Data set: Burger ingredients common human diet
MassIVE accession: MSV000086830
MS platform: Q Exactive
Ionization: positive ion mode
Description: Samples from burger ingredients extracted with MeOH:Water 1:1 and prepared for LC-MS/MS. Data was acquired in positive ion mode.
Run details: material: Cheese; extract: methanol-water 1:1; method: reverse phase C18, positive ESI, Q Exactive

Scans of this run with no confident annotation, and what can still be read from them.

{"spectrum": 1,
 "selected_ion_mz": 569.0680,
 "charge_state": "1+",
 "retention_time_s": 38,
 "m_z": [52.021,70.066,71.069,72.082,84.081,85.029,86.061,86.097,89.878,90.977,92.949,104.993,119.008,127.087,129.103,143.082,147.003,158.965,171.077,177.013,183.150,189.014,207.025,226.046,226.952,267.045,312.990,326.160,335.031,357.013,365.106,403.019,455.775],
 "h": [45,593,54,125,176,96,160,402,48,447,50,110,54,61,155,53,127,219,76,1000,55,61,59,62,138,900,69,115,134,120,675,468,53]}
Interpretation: Fragments with one fitting formula: 171.077 C7H11N2O3+, 129.103 C6H13N2O+, 86.097 C5H12N+, 86.061 C4H8NO+, 85.029 C4H5O2+, 84.081 C5H10N+, 70.066 C4H8N+. Often a marker: 86.097 (leucine or isoleucine immonium), 84.081 (lysine or pipecolate immonium), 70.066 (proline immonium); isomers are possible.

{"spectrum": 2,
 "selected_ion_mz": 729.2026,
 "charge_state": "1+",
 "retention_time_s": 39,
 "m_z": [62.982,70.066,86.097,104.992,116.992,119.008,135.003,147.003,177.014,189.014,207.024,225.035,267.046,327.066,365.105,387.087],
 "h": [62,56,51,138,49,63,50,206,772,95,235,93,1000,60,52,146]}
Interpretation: Fragments with one fitting formula: 86.097 C5H12N+, 70.066 C4H8N+.

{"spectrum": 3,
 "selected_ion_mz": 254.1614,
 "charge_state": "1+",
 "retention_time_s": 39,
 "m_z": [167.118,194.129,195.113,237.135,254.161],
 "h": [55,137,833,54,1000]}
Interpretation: Tentatively Verpacamide A, NC(N)=NCCCC1NC(=O)C2CCCN2C1=O or a related isomer (C11H19N5O2, [M+H]+). Likely class: Carboxylic acids and derivatives.
Ranked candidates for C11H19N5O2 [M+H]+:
  60% Verpacamide A, NC(N)=NCCCC1NC(=O)C2CCCN2C1=O
  40% something else
Peak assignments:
  167.118 = C9H15N2O+ loss of C2H5N3O
  194.129 = C10H16N3O+ loss of CH4N2O
  195.113 = C10H15N2O2+ loss of CH5N3
  237.135 = C11H17N4O2+ loss of NH3
  254.161 = C11H20N5O2+ (precursor)
